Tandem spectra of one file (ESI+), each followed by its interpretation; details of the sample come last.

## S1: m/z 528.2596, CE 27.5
105.070 10 C8H9+
133.065 10 C9H9O+
137.060 43 C8H9O2+
161.059 9 C10H9O2+
161.096 10 C11H13O+
163.075 100 C10H11O2+
165.091 15 C10H13O2+
175.075 11 C11H11O2+
189.091 23 C12H13O2+
201.091 7 C13H13O2+
207.101 13 C12H15O3+
299.127 9 C18H19O4+
325.143 11 C20H21O4+
475.210 6 C29H31O6+ loss of 2 H2O + NH3
ID: Tentative composition C29H38NO8+. Confidence 0.63.

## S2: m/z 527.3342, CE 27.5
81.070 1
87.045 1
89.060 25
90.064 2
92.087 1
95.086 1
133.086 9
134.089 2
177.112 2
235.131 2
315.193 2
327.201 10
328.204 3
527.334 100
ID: Fragments with one fitting formula: 133.086 C6H13O3+, 89.060 C4H9O2+.

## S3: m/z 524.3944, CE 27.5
55.055 14 C4H7+
57.034 14 C3H5O+
67.055 100 C5H7+
79.055 19 C6H7+
81.070 37 C6H9+
91.055 14 C7H7+
93.070 30 C7H9+
95.086 27 C7H11+
107.086 16 C8H11+
109.101 72 C8H13+
173.117 17 C9H17O3+
229.143 49 C12H21O4+
335.257 44 C21H35O3+ loss of C9H19NO3
489.356 22
ID: Tentative composition C30H54NO6+.

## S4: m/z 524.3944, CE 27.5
55.055 17 C4H7+
57.071 22 C4H9+
67.055 24 C5H7+
79.055 17 C6H7+
81.070 27 C6H9+
85.102 40 C6H13+
91.055 18 C7H7+
93.070 19 C7H9+
95.086 18 C7H11+
107.050 15 C7H7O+
113.096 34 C7H13O+
165.127 47 C11H17O+
277.216 49 C18H29O2+
295.226 100 C18H31O3+
ID: Tentative composition C30H54NO6+. Confidence 0.84.

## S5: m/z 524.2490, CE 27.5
105.070 12 C8H9+
111.044 24 C6H7O2+
125.060 27 C7H9O2+
137.060 100 C8H9O2+
143.086 13 C11H11+
151.075 48 C9H11O2+
153.055 35 C8H9O3+
165.091 21 C10H13O2+
171.081 17 C12H11O+
188.083 15 C12H12O2+•
203.106 40 C13H15O2+
221.117 19 C13H17O3+
327.158 21 C20H23O4+ loss of C6H15NO6
345.169 11 C20H25O5+ loss of C6H13NO5
ID: Tentatively COc1cc(C2OC(c3ccc(OC4OC(CO)C(O)C(O)C4O)c(OC)c3)C(C)C2C)ccc1O or a related isomer (C26H34O10, [M+NH4]+). Class: Lignan glycosides. Confidence 0.51.
Ranked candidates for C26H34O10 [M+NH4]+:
  COc1cc(C2OC(c3ccc(OC4OC(CO)C(O)C(O)C4O)c(OC)c3)C(C)C2C)ccc1O, p=0.27
  something else, p=0.73

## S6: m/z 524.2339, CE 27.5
57.034 2
61.029 4 C2H5O2+
69.034 7 C4H5O+
81.034 3
85.029 27 C4H5O2+
97.029 7 C5H5O2+
105.070 20 C8H9+
109.029 2
127.039 4 C6H7O3+
133.065 42 C9H9O+
137.060 100 C8H9O2+
145.049 4
165.091 25 C10H13O2+
183.101 34 C10H15O3+
ID: Tentatively COc1cc(CCCOC2OC(CO)C(O)C(O)C2O)ccc1OC1OC(CO)C(O)C(O)C1O or a related isomer (C22H34O13, [M+NH4]+). Confidence 0.52.
Ranked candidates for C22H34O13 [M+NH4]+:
  COc1cc(CCCOC2OC(CO)C(O)C(O)C2O)ccc1OC1OC(CO)C(O)C(O)C1O, p=0.18
  COc1cc(CCCO)ccc1OC1OC(COC2OC(CO)C(O)C(O)C2O)C(O)C(O)C1O (in silico), p=0.03
  something else, p=0.79

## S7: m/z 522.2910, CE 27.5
57.034 41 C3H5O+
73.029 63 C3H5O2+
85.029 100 C4H5O2+
107.086 42 C8H11+
119.086 67 C9H11+
121.101 49 C9H13+
133.101 75 C10H13+
145.101 40 C11H13+
147.117 44 C11H15+
173.132 41 C13H17+
175.148 81 C13H19+
197.117 54 C11H17O3+
289.179 47
307.190 80
ID: Tentative composition C24H44NO11+. This spectrum alone may not be enough to confirm it. Confidence 0.53.

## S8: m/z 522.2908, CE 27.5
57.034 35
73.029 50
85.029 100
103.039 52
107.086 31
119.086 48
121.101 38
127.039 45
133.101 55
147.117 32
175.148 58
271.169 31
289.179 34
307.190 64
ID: Ranked ion formulas (unconfirmed): C24H44NO11+ (84% of fragment height). Top candidate: [M+NH4]+ of C24H40O11. If C24H44NO11+: main product ions: 271.169 C18H23O2+, 175.148 C13H19+, 147.117 C11H15+, 133.101 C10H13+, 127.039 C6H7O3+, 121.101 C9H13+, 119.086 C9H11+, 107.086 C8H11+, 103.039 C4H7O3+, 85.029 C4H5O2+, 73.029 C3H5O2+, 57.034 C3H5O+.

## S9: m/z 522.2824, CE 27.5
55.055 33 C4H7+
57.034 19 C3H5O+
67.055 48 C5H7+
69.071 30 C5H9+
79.055 19 C6H7+
81.070 47 C6H9+
83.086 21 C6H11+
88.040 16 C3H6NO2+
91.055 16 C7H7+
93.070 17 C7H9+
95.086 47 C7H11+
98.984 16 H4O4P+
109.101 19 C8H13+
337.273 100 C21H37O3+ loss of C3H8NO6P
ID: Probably LPS 18:2, C24H44NO9P, as [M+H]+. Confidence 0.83.

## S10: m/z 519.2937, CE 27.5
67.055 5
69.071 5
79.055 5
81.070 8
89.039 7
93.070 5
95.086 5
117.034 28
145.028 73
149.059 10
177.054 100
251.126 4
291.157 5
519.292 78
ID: Ranked ion formulas (unconfirmed): C29H43O8+ (87% of fragment height); C27H44NaO8+ (97% of fragment height). Fragments with one fitting formula: 89.039 C7H5+, 81.070 C6H9+.

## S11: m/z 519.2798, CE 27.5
55.055 52 C4H7+
69.071 26 C5H9+
79.055 33 C6H7+
81.070 27 C6H9+
83.086 68 C6H11+
91.055 36 C7H7+
93.070 53 C7H9+
107.086 56 C8H11+
117.070 23 C9H9+
131.086 25 C10H11+
135.080 19 C9H11O+
149.096 26 C10H13O+
219.174 32 C15H23O+
339.216 100 C19H31O5+ loss of C6H12O6
ID: C25H43O11+; most likely C25H42O11 as [M+H]+. No structure assigned. Confidence 0.85.

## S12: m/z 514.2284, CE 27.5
125.060 10 C7H9O2+
131.049 13 C9H7O+
137.060 95 C8H9O2+
162.067 14 C10H10O2+•
163.075 29 C10H11O2+
175.075 18 C11H11O2+
179.085 10 C14H11+
207.081 13 C15H11O+
224.083 10
266.094 16 C17H14O3+•
267.101 46 C17H15O3+
281.117 52 C18H17O3+
299.127 100
317.138 61 C18H21O5+ loss of C6H15NO6
ID: C24H36NO11+; most likely C24H32O11 as [M+NH4]+. No structure assigned. Confidence 0.99.
Ranked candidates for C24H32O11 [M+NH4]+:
  COc1cc(C(CCO)C(OC2OC(CO)C(O)C(O)C2O)c2ccc(O)c(OC)c2)ccc1O, p=0.10
  COc1cc(C(CCO)C(O)c2ccc(OC3OC(CO)C(O)C(O)C3O)c(OC)c2)ccc1O (in silico), p=0.05
  something else, p=0.85

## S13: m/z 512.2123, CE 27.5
137.060 91 C8H9O2+
151.075 12 C9H11O2+
193.065 11 C14H9O+
194.072 33 C14H10O+•
221.059 22 C15H9O2+
222.067 26 C15H10O2+•
225.091 14 C15H13O2+
237.090 21 C16H13O2+
253.085 14 C16H13O3+
265.085 73 C17H13O3+
267.101 14 C17H15O3+
285.112 55 C17H17O4+
297.112 100
315.122 33 C18H19O5+ loss of C6H15NO6
ID: C24H34NO11+; most likely C24H30O11 as [M+NH4]+. No structure assigned. Confidence 0.99.
Ranked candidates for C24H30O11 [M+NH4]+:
  COc1cc(C2Oc3c(OC)cc(CO)cc3C2COC2OC(CO)C(O)C(O)C2O)ccc1O (in silico), p=0.08
  COc1cc(C2OCc3cc(O)c(OC)cc3C2COC2OC(CO)C(O)C(O)C2O)ccc1O (in silico), p=0.03
  something else, p=0.89

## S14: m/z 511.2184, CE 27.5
137.060 21 C8H9O2+
185.071 5 C11H9N2O+
226.110 5
244.084 10
245.091 16 C13H13N2O3+
261.086 34 C13H13N2O4+
283.108 5 C16H15N2O3+
285.123 19 C16H17N2O3+
301.119 5 C16H17N2O4+
311.101 12 C14H17NO7+•
329.112 44 C17H17N2O5+ loss of C9H14N2O2
357.108 18 C18H17N2O6+ loss of C8H14N2O
374.134 100 C18H20N3O6+ loss of C8H11NO
511.217 35 precursor
ID: Tentative composition C26H31N4O7+. Confidence 0.60.

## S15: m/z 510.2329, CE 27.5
85.029 40 C4H5O2+
107.049 81 C7H7O+
121.065 100 C8H9O+
133.065 23 C9H9O+
179.085 18 C14H11+
195.080 27 C14H11O+
197.096 63 C14H13O+
223.076 24 C15H11O2+
223.111 28 C16H15O+
225.091 51 C15H13O2+
255.101 28 C16H15O3+
257.117 86 C16H17O3+
283.132 42 C18H19O3+
301.143 96 C18H21O4+
ID: Tentatively COc1cc(C2Oc3c(OC)cc(CCCO)cc3C2COC2OC(CO)C(O)C2O)ccc1O or a related isomer (C25H32O10, [M+NH4]+). Confidence 0.51.

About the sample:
Study organism: Cycas revoluta
Mass spectrometer: Q Exactive
Project: Reference metabolome of Cycas revoluta, several tissues, redundant spectra removed
